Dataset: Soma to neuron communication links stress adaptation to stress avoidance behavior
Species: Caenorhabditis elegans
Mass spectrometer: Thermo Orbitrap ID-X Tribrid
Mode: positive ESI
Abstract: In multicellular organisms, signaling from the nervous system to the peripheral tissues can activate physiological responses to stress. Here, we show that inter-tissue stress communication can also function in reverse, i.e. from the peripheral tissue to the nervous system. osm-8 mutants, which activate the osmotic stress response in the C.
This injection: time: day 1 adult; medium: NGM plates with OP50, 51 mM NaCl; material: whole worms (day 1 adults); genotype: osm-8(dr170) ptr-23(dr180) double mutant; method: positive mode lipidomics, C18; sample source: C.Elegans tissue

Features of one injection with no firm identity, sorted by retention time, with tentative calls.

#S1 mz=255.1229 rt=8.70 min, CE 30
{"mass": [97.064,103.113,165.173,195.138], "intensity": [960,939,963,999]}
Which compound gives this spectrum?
Best ion formula, uncertain: C13H19O5+. Another ion of the same compound would help confirm this. The spectrum may be mixed.
Peak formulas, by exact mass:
  97.064 C6H9O+

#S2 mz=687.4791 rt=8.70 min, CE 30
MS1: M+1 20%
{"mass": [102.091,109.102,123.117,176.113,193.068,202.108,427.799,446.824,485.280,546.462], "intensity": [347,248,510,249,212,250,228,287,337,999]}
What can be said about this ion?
[M+H]+ of PE 32:3, C37H68NO8P. The selected precursor is its M+1 isotope peak.

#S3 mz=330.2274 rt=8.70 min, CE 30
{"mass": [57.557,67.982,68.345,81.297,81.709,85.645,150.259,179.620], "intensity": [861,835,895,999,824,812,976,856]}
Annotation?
Best ion formula, uncertain: C17H32NO5+. A better scan would help confirm this. Much of the strong signal is not assigned to this ion. The spectrum may be mixed.
